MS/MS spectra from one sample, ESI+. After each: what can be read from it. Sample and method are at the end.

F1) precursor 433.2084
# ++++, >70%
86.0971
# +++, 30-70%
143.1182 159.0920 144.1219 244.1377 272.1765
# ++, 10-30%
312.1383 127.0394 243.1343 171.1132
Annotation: Ion formula probably C21H29N4O6+. Confidence 0.58. RT 560 s.
Candidates for C21H28N4O6 [M+H]+, with the chance of each: 0.20 CCC(C)C(NC(=O)C(N)Cc1c[nH]c2ccccc12)C(=O)NC(CC(=O)O)C(=O)O; 0.08 CC(C)CC(N)C(=O)NC(Cc1c[nH]c2ccccc12)C(=O)NC(CC(=O)O)C(=O)O; 0.07 CCC(C)C(NC(=O)C(N)CC(=O)O)C(=O)NC(Cc1c[nH]c2ccccc12)C(=O)O; 0.06 CCC(C)C(N)C(=O)NC(Cc1c[nH]c2ccccc12)C(=O)NC(CC(=O)O)C(=O)O; 0.04 CC(C)CC(NC(=O)C(N)Cc1c[nH]c2ccccc12)C(=O)NC(CC(=O)O)C(=O)O; 0.55 something else
Peak formulas, by exact mass: 272.1765 C16H22N3O+ (C5H7NO5 lost); 243.1343 C11H19N2O4+ (C10H10N2O2 lost); 171.1132 C8H15N2O2+; 159.0920 C10H11N2+; 143.1182 C7H15N2O+; 127.0394 C6H7O3+; 86.0971 C5H12N+

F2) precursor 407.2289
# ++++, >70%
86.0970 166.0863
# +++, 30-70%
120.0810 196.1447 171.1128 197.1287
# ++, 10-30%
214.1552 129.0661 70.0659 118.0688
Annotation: [M+H]+ of C20H30N4O5; a weak lead is Gln-Ile-Phe, CCC(C)C(NC(=O)C(N)CCC(N)=O)C(=O)NC(Cc1ccccc1)C(=O)O or something close to it. Class: Polypeptides. Confidence 0.52. RT 555 s.
Candidates for C20H30N4O5 [M+H]+, with the chance of each: 0.22 Gln-Ile-Phe, CCC(C)C(NC(=O)C(N)CCC(N)=O)C(=O)NC(Cc1ccccc1)C(=O)O; 0.08 Gln-Leu-Phe, CC(C)CC(NC(=O)C(N)CCC(N)=O)C(=O)NC(Cc1ccccc1)C(=O)O; 0.70 something else
Peak formulas, by exact mass: 214.1552 C10H20N3O2+ (C10H11NO3 lost); 197.1287 C10H17N2O2+; 196.1447 C10H18N3O+; 171.1128 C8H15N2O2+; 166.0863 C9H12NO2+; 129.0661 C5H9N2O2+; 120.0810 C8H10N+; 86.0970 C5H12N+; 70.0659 C4H8N+

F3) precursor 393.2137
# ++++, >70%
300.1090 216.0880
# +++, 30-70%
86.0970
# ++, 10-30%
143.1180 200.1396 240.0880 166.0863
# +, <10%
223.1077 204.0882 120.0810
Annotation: Ion formula C19H29N4O5+; adduct and structure open. Class: Polypeptides. Confidence 0.95. RT 564 s.
Peak formulas, by exact mass: 240.0880 C11H14NO5+ (C8H15N3 lost); 223.1077 C11H15N2O3+ (C8H14N2O2 lost); 216.0880 C9H14NO5+ (C10H15N3 lost); 204.0882 C8H14NO5+ (C11H15N3 lost); 200.1396 C9H18N3O2+ (C10H11NO3 lost); 166.0863 C9H12NO2+; 143.1180 C7H15N2O+; 120.0810 C8H10N+; 86.0970 C5H12N+

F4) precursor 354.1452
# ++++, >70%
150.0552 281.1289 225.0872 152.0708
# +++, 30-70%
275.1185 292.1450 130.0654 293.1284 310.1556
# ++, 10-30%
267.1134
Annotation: C19H20N3O4+; most likely C19H19N3O4 as [M+H]+. No structure assigned. Confidence 0.86. RT 563 s.
Candidates for C19H19N3O4 [M+H]+, with the chance of each: 0.46 Cc1ncc(CO)c(C2NC(C(=O)O)Cc3c2[nH]c2ccccc32)c1O; 0.09 Cc1ncc(CO)c(C=NC(Cc2c[nH]c3ccccc23)C(=O)O)c1O; 0.03 O=C(O)C1=CC(=CC=NC(Cc2c[nH]c3ccccc23)C(=O)O)CCN1; 0.42 something else
Peak formulas, by exact mass: 310.1556 C18H20N3O2+ (CO2 lost); 293.1284 C18H17N2O2+ (CH3NO2 lost); 292.1450 C18H18N3O+ (CH2O3 lost); 281.1289 C17H17N2O2+ (C2H3NO2 lost); 275.1185 C18H15N2O+ (CH5NO3 lost); 267.1134 C16H15N2O2+ (C3H5NO2 lost); 225.0872 C10H13N2O4+ (C9H7N lost); 152.0708 C8H10NO2+; 150.0552 C8H8NO2+; 130.0654 C9H8N+

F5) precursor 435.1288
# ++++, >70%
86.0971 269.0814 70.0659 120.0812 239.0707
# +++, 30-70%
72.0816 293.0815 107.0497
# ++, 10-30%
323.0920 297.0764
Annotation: By mass alone: 120.0812 C8H10N+, 107.0497 C7H7O+, 86.0971 C5H12N+, 72.0816 C4H10N+, 70.0659 C4H8N+. Possible markers: 120.0812 (phenylalanine immonium), 86.0971 (leucine or isoleucine immonium), 70.0659 (proline immonium). RT 559 s.

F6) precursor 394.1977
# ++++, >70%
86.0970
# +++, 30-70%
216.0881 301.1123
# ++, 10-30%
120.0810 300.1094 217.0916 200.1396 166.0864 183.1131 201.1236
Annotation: C19H28N3O6+; most likely C19H27N3O6 as [M+H]+. No structure assigned. Confidence 0.91. RT 562 s.
Candidates for C19H27N3O6 [M+H]+, with the chance of each: 0.30 Ile-Asp-Phe, CCC(C)C(N)C(=O)NC(CC(=O)O)C(=O)NC(Cc1ccccc1)C(=O)O; 0.12 Leu-Asp-Phe, CC(C)CC(N)C(=O)NC(CC(=O)O)C(=O)NC(Cc1ccccc1)C(=O)O; 0.58 something else
Peak formulas, by exact mass: 216.0881 C9H14NO5+ (C10H14N2O lost); 201.1236 C9H17N2O3+ (C10H11NO3 lost); 200.1396 C9H18N3O2+ (C10H10O4 lost); 183.1131 C9H15N2O2+; 166.0864 C9H12NO2+; 120.0810 C8H10N+; 86.0970 C5H12N+

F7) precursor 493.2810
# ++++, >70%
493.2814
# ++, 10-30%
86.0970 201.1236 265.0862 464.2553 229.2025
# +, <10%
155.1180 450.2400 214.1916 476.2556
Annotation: Ion formula probably C28H37N4O4+. Confidence 0.50. RT 555 s.
Candidates for C28H36N4O4 [M+H]+, with the chance of each: 0.21 O=C1C2c3cc(ccc3OC2c2ccc(O)cc2)C2CC(O)=NCCCN1CCCCNCCCN2; 0.79 something else
Peak formulas, by exact mass: 493.2814 C28H37N4O4+ (precursor); 476.2556 C28H34N3O4+ (NH3 lost); 464.2553 C27H34N3O4+ (CH3N lost); 450.2400 C26H32N3O4+ (C2H5N lost); 229.2025 C11H25N4O+; 214.1916 C11H24N3O+; 201.1236 C9H17N2O3+; 155.1180 C8H15N2O+; 86.0970 C5H12N+

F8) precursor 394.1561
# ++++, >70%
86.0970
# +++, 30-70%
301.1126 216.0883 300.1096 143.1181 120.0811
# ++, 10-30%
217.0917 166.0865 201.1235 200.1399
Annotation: C16H21N6O6+; most likely C16H20N6O6 as [M+H]+. No structure assigned. What was isolated is the M+1 isotope of that ion. Confidence 0.70. RT 565 s.

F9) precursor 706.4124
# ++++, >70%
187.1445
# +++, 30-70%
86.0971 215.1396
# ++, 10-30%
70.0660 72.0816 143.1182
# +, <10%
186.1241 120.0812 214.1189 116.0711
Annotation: By mass alone: 120.0812 C8H10N+, 116.0711 C5H10NO2+, 86.0971 C5H12N+, 72.0816 C4H10N+, 70.0660 C4H8N+. Possible markers: 86.0971 (leucine or isoleucine immonium), 70.0660 (proline immonium). RT 561 s.

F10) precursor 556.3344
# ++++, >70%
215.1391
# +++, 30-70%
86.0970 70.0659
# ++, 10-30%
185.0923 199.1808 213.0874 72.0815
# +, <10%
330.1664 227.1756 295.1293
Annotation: Ion formula probably C26H46N5O8+. Confidence 0.74. RT 557 s.
Peak formulas, by exact mass: 330.1664 C14H24N3O6+; 227.1756 C12H23N2O2+; 215.1391 C10H19N2O3+; 213.0874 C9H13N2O4+; 199.1808 C11H23N2O+; 185.0923 C8H13N2O3+; 86.0970 C5H12N+; 72.0815 C4H10N+; 70.0659 C4H8N+

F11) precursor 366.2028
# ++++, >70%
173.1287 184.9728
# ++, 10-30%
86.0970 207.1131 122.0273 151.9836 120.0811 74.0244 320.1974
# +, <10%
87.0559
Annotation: [M+H]+ of C18H27N3O5; a weak lead is Leu-Ser-Phe, CC(C)CC(N)C(=O)NC(CO)C(=O)NC(Cc1ccccc1)C(=O)O or something close to it. Confidence 0.51. RT 564 s.
Peak formulas, by exact mass: 320.1974 C17H26N3O3+ (CH2O2 lost); 207.1131 C11H15N2O2+ (C7H13NO3 lost); 173.1287 C8H17N2O2+ (C10H11NO3 lost); 120.0811 C8H10N+; 87.0559 C3H7N2O+; 86.0970 C5H12N+; 74.0244 C2H4NO2+

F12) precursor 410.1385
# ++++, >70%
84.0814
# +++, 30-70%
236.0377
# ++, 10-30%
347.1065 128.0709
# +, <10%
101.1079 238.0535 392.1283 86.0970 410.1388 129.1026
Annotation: C18H24N3O6S+; most likely C18H23N3O6S as [M+H]+. No structure assigned. Confidence 0.86. RT 565 s.
Peak formulas, by exact mass: 410.1388 C18H24N3O6S+ (precursor); 392.1283 C18H22N3O5S+ (H2O lost); 347.1065 C17H19N2O4S+ (CH5NO2 lost); 238.0535 C11H12NO3S+ (C7H12N2O3 lost); 236.0377 C11H10NO3S+ (C7H14N2O3 lost); 129.1026 C6H13N2O+; 128.0709 C6H10NO2+; 101.1079 C5H13N2+; 86.0970 C5H12N+; 84.0814 C5H10N+

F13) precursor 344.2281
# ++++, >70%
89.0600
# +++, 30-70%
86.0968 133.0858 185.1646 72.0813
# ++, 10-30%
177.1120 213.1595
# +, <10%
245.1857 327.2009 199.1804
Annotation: Ion formula probably C14H34NO8+. Confidence 0.57. RT 559 s.
Peak formulas, by exact mass: 177.1120 C8H17O4+ (C6H17NO4 lost); 133.0858 C6H13O3+; 89.0600 C4H9O2+

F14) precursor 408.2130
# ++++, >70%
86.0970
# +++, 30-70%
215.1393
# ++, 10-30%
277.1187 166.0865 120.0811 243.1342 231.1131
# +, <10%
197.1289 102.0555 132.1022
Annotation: [M+H]+ of C20H29N3O6; a weak lead is Ile-Glu-Phe, CCC(C)C(N)C(=O)NC(CCC(=O)O)C(=O)NC(Cc1ccccc1)C(=O)O or something close to it. Confidence 0.53. RT 561 s.
Candidates for C20H29N3O6 [M+H]+, with the chance of each: 0.29 Ile-Glu-Phe, CCC(C)C(N)C(=O)NC(CCC(=O)O)C(=O)NC(Cc1ccccc1)C(=O)O; 0.09 Leu-Glu-Phe, CC(C)CC(N)C(=O)NC(CCC(=O)O)C(=O)NC(Cc1ccccc1)C(=O)O; 0.04 Glu-Ile-Phe, CCC(C)C(NC(=O)C(N)CCC(=O)O)C(=O)NC(Cc1ccccc1)C(=O)O; 0.58 something else
Peak formulas, by exact mass: 277.1187 C14H17N2O4+ (C6H13NO2 lost); 243.1342 C11H19N2O4+ (C9H11NO2 lost); 231.1131 C13H15N2O2+ (C7H15NO4 lost); 215.1393 C10H19N2O3+ (C10H11NO3 lost); 197.1289 C10H17N2O2+; 166.0865 C9H12NO2+; 132.1022 C6H14NO2+; 120.0811 C8H10N+; 102.0555 C4H8NO2+; 86.0970 C5H12N+

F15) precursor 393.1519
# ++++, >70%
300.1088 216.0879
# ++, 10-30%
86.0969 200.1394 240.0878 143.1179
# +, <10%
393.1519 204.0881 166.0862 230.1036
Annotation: [M+H]+ of C16H20N6O6; best candidate, uncertain: COC(=O)NC(C(=O)OC)C(O)Cc1c(C)nc2n(C)c3nc[nH]c3c(=O)n12. Confidence 0.51. RT 563 s.
Candidates for C16H20N6O6 [M+H]+, with the chance of each: 0.51 COC(=O)NC(C(=O)OC)C(O)Cc1c(C)nc2n(C)c3nc[nH]c3c(=O)n12; 0.49 something else
Peak formulas, by exact mass: 393.1519 C16H21N6O6+ (precursor); 300.1088 C11H16N4O6+•; 240.0878 C11H14NO5+ (C5H7N5O lost); 166.0862 C9H12NO2+; 143.1179 C7H15N2O+; 86.0969 C5H12N+

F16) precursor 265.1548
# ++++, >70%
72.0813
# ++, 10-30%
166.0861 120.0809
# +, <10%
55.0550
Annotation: [M+H]+ of C14H20N2O3; probably Valylphenylalanine, CC(C)C(N)C(=O)NC(Cc1ccccc1)C(=O)O or a near isomer. Confidence 0.77. RT 565 s.
Candidates for C14H20N2O3 [M+H]+, with the chance of each: 0.77 Valylphenylalanine, CC(C)C(N)C(=O)NC(Cc1ccccc1)C(=O)O; 0.23 something else
Peak formulas, by exact mass: 166.0861 C9H12NO2+ (C5H9NO lost); 120.0809 C8H10N+ (C6H11NO3 lost); 72.0813 C4H10N+ (C10H11NO3 lost); 55.0550 C4H7+

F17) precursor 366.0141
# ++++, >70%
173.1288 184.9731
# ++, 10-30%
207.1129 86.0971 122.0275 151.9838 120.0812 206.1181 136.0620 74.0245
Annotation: By mass alone: 120.0812 C8H10N+, 86.0971 C5H12N+, 74.0245 C2H4NO2+. Possible markers: 120.0812 (phenylalanine immonium), 86.0971 (leucine or isoleucine immonium). RT 566 s.

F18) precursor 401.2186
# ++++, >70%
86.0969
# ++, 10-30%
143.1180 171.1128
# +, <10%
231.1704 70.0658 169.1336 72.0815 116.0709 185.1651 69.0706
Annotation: [M+H]+ of C21H28N4O4; a weak lead is CC(C)C(NC(=O)C1CCCN1)C(=O)NC(Cc1c[nH]c2ccccc12)C(=O)O or something close to it. Confidence 0.51. RT 561 s.
Candidates for C21H28N4O4 [M+H]+, with the chance of each: 0.51 CC(C)C(NC(=O)C1CCCN1)C(=O)NC(Cc1c[nH]c2ccccc12)C(=O)O; 0.49 something else
Peak formulas, by exact mass: 231.1704 C11H23N2O3+ (C10H6N2O lost); 171.1128 C8H15N2O2+; 169.1336 C9H17N2O+; 143.1180 C7H15N2O+; 86.0969 C5H12N+; 72.0815 C4H10N+; 70.0658 C4H8N+

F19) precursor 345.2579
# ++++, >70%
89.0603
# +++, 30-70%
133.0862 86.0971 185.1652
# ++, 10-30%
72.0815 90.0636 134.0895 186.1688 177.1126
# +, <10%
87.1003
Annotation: By mass alone: 89.0603 C4H9O2+, 86.0971 C5H12N+, 72.0815 C4H10N+. Possible markers: 89.0603 (polyethylene glycol unit), 86.0971 (leucine or isoleucine immonium). RT 560 s.

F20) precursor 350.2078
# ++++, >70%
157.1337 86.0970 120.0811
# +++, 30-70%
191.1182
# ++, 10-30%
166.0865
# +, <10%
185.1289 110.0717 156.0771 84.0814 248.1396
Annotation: [M+H]+ of C18H27N3O4; a weak lead is Ala-Phe-Ile, CCC(C)C(NC(=O)C(Cc1ccccc1)NC(=O)C(C)N)C(=O)O or something close to it. Confidence 0.51. RT 564 s.
Candidates for C18H27N3O4 [M+H]+, with the chance of each: 0.16 Ala-Phe-Leu, CC(C)CC(NC(=O)C(Cc1ccccc1)NC(=O)C(C)N)C(=O)O; 0.12 Ala-Phe-Ile, CCC(C)C(NC(=O)C(Cc1ccccc1)NC(=O)C(C)N)C(=O)O; 0.72 something else
Peak formulas, by exact mass: 248.1396 C13H18N3O2+ (C5H10O2 lost); 191.1182 C11H15N2O+ (C7H13NO3 lost); 185.1289 C9H17N2O2+ (C9H11NO2 lost); 166.0865 C9H12NO2+ (C9H16N2O2 lost); 157.1337 C8H17N2O+ (C10H11NO3 lost); 156.0771 C6H10N3O2+ (C12H18O2 lost); 120.0811 C8H10N+; 110.0717 C5H8N3+; 86.0970 C5H12N+; 84.0814 C5H10N+

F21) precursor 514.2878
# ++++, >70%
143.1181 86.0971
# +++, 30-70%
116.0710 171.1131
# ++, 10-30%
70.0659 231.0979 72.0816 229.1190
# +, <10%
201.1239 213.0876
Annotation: C23H40N5O8+; most likely C23H39N5O8 as [M+H]+. No structure assigned. A better scan would help confirm this. Confidence 0.88. RT 562 s.
Peak formulas, by exact mass: 231.0979 C9H15N2O5+; 229.1190 C10H17N2O4+; 213.0876 C9H13N2O4+; 201.1239 C9H17N2O3+; 171.1131 C8H15N2O2+; 143.1181 C7H15N2O+; 116.0710 C5H10NO2+; 86.0971 C5H12N+; 72.0816 C4H10N+; 70.0659 C4H8N+

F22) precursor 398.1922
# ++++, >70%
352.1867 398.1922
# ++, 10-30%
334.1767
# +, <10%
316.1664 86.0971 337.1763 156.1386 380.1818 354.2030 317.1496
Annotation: Ion formula probably C18H28N3O7+. Confidence 0.64. RT 555 s.
Peak formulas, by exact mass: 398.1922 C18H28N3O7+ (precursor); 352.1867 C17H26N3O5+ (CH2O2 lost); 337.1763 C17H25N2O5+ (CH3NO2 lost); 334.1767 C17H24N3O4+ (CH2O2 + H2O lost); 316.1664 C17H22N3O3+ (CH6O4 lost); 156.1386 C9H18NO+; 86.0971 C5H12N+

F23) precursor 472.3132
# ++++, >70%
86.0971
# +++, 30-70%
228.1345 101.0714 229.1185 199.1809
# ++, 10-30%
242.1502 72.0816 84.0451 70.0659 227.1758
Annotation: C22H42N5O6+; most likely C22H41N5O6 as [M+H]+. No structure assigned. Confidence 0.88. RT 552 s.
Peak formulas, by exact mass: 242.1502 C11H20N3O3+; 229.1185 C10H17N2O4+; 228.1345 C10H18N3O3+; 227.1758 C12H23N2O2+; 199.1809 C11H23N2O+; 101.0714 C4H9N2O+; 86.0971 C5H12N+; 84.0451 C4H6NO+; 72.0816 C4H10N+; 70.0659 C4H8N+

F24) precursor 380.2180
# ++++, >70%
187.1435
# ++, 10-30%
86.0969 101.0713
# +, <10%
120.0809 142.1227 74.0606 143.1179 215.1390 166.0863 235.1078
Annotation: C19H30N3O5+; most likely C19H29N3O5 as [M+H]+. No structure assigned. RT 559 s.

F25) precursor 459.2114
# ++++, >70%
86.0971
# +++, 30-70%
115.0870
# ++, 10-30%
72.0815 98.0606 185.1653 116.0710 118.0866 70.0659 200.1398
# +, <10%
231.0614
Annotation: By mass alone: 118.0866 C5H12NO2+, 116.0710 C5H10NO2+, 115.0870 C5H11N2O+, 98.0606 C5H8NO+, 86.0971 C5H12N+, 72.0815 C4H10N+, 70.0659 C4H8N+. Possible markers: 86.0971 (leucine or isoleucine immonium). RT 561 s.

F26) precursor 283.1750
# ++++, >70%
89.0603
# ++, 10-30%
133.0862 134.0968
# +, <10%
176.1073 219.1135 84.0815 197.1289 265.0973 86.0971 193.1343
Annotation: [M+H]+ of C12H26O7; best candidate, uncertain: Hexaethylene glycol, OCCOCCOCCOCCOCCOCCO. A better scan would help confirm this. Confidence 0.53. RT 562 s.
Candidates for C12H26O7 [M+H]+, with the chance of each: 0.53 Hexaethylene glycol, OCCOCCOCCOCCOCCOCCO; 0.47 something else
Peak formulas, by exact mass: 133.0862 C6H13O3+ (C6H14O4 lost); 89.0603 C4H9O2+ (C8H18O5 lost)

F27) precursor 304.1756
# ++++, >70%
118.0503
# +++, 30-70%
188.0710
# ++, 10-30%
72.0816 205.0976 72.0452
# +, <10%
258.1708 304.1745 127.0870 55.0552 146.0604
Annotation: Ion formula probably C14H26NO6+. Confidence 0.62. RT 565 s.
Candidates for C14H25NO6 [M+H]+, with the chance of each: 0.23 CC(C)(C)OC(=O)CN(CC(=O)O)CC(=O)OC(C)(C)C; 0.77 something else
Peak formulas, by exact mass: 304.1745 C14H26NO6+ (precursor); 258.1708 C13H24NO4+ (CH2O2 lost); 188.0710 C11H10NO2+ (C3H16O4 lost); 118.0503 C4H8NO3+ (C10H18O3 lost); 72.0816 C4H10N+; 72.0452 C3H6NO+

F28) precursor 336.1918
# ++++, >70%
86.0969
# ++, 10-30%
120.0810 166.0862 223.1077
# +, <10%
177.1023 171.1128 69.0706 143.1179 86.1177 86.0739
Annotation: [M+H]+ of C17H25N3O4; a weak lead is Ile-Gly-Phe, CCC(C)C(N)C(=O)NCC(=O)NC(Cc1ccccc1)C(=O)O or something close to it. Class: Polypeptides. Confidence 0.61. RT 558 s.
Candidates for C17H25N3O4 [M+H]+, with the chance of each: 0.61 Ile-Gly-Phe, CCC(C)C(N)C(=O)NCC(=O)NC(Cc1ccccc1)C(=O)O; 0.15 Leu-Gly-Phe, CC(C)CC(N)C(=O)NCC(=O)NC(Cc1ccccc1)C(=O)O; 0.24 something else
Peak formulas, by exact mass: 223.1077 C11H15N2O3+ (C6H11NO lost); 177.1023 C10H13N2O+ (C7H13NO3 lost); 171.1128 C8H15N2O2+ (C9H11NO2 lost); 166.0862 C9H12NO2+ (C8H14N2O2 lost); 143.1179 C7H15N2O+ (C10H11NO3 lost); 120.0810 C8H10N+; 86.0969 C5H12N+; 69.0706 C5H9+

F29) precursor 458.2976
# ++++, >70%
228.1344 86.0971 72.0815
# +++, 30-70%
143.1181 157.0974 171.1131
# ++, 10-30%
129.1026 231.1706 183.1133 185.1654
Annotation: C21H40N5O6+; most likely C21H39N5O6 as [M+H]+. No structure assigned. Confidence 0.86. RT 552 s.
Peak formulas, by exact mass: 231.1706 C11H23N2O3+; 228.1344 C10H18N3O3+; 185.1654 C10H21N2O+; 183.1133 C9H15N2O2+; 171.1131 C8H15N2O2+; 157.0974 C7H13N2O2+; 143.1181 C7H15N2O+; 129.1026 C6H13N2O+; 86.0971 C5H12N+; 72.0815 C4H10N+

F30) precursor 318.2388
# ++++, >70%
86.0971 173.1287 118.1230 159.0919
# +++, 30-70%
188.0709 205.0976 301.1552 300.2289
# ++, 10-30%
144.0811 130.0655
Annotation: C15H32N3O4+; most likely C15H31N3O4 as [M+H]+. No structure assigned. Confidence 0.85. RT 566 s.
Peak formulas, by exact mass: 300.2289 C15H30N3O3+ (H2O lost); 173.1287 C8H17N2O2+ (C7H15NO2 lost); 159.0919 C10H11N2+ (C5H21NO4 lost); 144.0811 C10H10N+ (C5H22N2O4 lost); 130.0655 C9H8N+ (C6H24N2O4 lost); 118.1230 C6H16NO+; 86.0971 C5H12N+

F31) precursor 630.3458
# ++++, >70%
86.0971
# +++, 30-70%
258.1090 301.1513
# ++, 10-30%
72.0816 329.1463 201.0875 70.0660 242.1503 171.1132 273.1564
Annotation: C27H48N7O10+; most likely C27H47N7O10 as [M+H]+. No structure assigned. A better scan would help confirm this. Confidence 0.83. RT 555 s.
Peak formulas, by exact mass: 273.1564 C11H21N4O4+; 258.1090 C10H16N3O5+; 242.1503 C11H20N3O3+; 201.0875 C8H13N2O4+; 171.1132 C8H15N2O2+; 86.0971 C5H12N+; 72.0816 C4H10N+; 70.0660 C4H8N+

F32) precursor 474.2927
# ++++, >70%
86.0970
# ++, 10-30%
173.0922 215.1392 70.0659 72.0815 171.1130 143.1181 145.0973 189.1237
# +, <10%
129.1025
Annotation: Ion formula probably C21H40N5O7+. Confidence 0.74. RT 553 s.
Peak formulas, by exact mass: 215.1392 C10H19N2O3+; 189.1237 C8H17N2O3+; 173.0922 C7H13N2O3+; 171.1130 C8H15N2O2+; 145.0973 C6H13N2O2+; 143.1181 C7H15N2O+; 129.1025 C6H13N2O+; 86.0970 C5H12N+; 72.0815 C4H10N+; 70.0659 C4H8N+

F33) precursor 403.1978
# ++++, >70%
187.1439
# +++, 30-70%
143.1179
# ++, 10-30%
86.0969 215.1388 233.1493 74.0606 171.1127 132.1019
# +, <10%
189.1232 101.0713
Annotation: Ion formula C20H27N4O5+; adduct and structure open. RT 554 s.

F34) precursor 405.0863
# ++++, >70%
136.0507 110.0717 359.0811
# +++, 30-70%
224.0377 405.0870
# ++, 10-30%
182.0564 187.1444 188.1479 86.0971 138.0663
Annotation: Tentative formulas, best first: C17H17N4O6S+ (score 0.35, explains 84%). Neutral losses: CH2O2 to 359.0811. By mass alone: 138.0663 C6H8N3O+, 110.0717 C5H8N3+, 86.0971 C5H12N+. Possible markers: 110.0717 (histidine immonium). RT 555 s.

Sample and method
Source: Mus musculus
MS platform: Q-Exactive
Study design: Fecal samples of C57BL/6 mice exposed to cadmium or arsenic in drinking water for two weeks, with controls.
Method: nanoLC Q-Exactive positive DDA
Material: feces
Time: 2 weeks exposure
Strain: C57BL/6
Medium: drinking water
Project: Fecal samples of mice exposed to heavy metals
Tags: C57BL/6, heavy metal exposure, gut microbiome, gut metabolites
